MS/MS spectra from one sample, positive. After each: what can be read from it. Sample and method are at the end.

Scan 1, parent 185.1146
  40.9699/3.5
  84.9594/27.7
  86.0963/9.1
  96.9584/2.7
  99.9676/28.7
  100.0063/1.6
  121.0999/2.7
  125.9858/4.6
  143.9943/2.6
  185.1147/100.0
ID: Reads as inorganic or metal-containing ion. A better scan would help confirm this. Elutes at 1.4 min.

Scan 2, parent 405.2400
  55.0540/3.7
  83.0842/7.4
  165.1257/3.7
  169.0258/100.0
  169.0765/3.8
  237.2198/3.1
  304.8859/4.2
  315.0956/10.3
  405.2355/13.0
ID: Small ions: 83.0842 C6H11+. Tentative formulas, best first: C20H38O6P+ (score 0.47, explains 74%). Elutes at 2.2 min.

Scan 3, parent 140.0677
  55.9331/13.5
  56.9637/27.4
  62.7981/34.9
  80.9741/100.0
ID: Best ion formula, uncertain: C5H11NNaO2+. A better scan would help confirm this. Some main peaks are unassigned, so the spectrum may be mixed. Elutes at 2.8 min.

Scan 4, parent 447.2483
  60.0452/6.9
  64.9760/4.0
  95.0859/11.9 (C7H11+)
  112.9984/3.4
  134.9796/6.8
  171.0795/7.2 (C12H11O+)
  209.0170/5.4 (C4H11NaO6P+)
  285.8120/4.8
  313.2742/12.7 (C19H37O3+ (loss of CH4NaO4P))
  447.2472/100.0 (C20H41NaO7P+ (precursor))
ID: Tentatively CCCCCCCCCCCCCCCC(=O)OCC(O)COP(=O)(O)OC or a related isomer (C20H41O7P, [M+Na]+). Likely class: Glycerophospholipids. A better scan would help confirm this. Elutes at 3.8 min.
Candidates for C20H41O7P [M+Na]+, with the chance of each: CCCCCCCCCCCCCCCC(=O)OCC(O)COP(=O)(O)OC: 0.52; CCCCCCCCCCCCCCCC(=O)OC(CO)COP(=O)(O)OC (in silico): 0.04; something else: 0.44

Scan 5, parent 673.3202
  237.0884/7.8 (C14H14NaO2+)
  337.1756/18.1 (C20H26NaO3+)
  369.1315/9.1
  387.1429/11.2
  460.2867/6.3
  513.2451/36.8
  573.2656/7.3
  575.4993/9.9
  613.2997/37.8
  673.3195/100.0 (C34H50NaO12+ (precursor))
ID: Best ion formula, uncertain: C34H50NaO12+. Elutes at 4.2 min.

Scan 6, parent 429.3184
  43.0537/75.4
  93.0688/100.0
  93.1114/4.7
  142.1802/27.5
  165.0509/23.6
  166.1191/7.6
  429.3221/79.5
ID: Small ions: 43.0537 C3H7+. Elutes at 5.8 min.

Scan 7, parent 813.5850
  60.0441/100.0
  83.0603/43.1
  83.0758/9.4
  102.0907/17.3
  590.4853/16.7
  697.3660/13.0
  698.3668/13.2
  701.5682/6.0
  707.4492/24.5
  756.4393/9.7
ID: Small ions: 83.0603 C4H7N2+, 60.0441 C2H6NO+. Elutes at 9.8 min.

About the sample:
Sample origin: Thapsia garganica
Preparation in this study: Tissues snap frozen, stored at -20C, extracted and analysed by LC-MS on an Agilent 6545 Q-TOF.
Dataset: Thapsia Chemical Defense
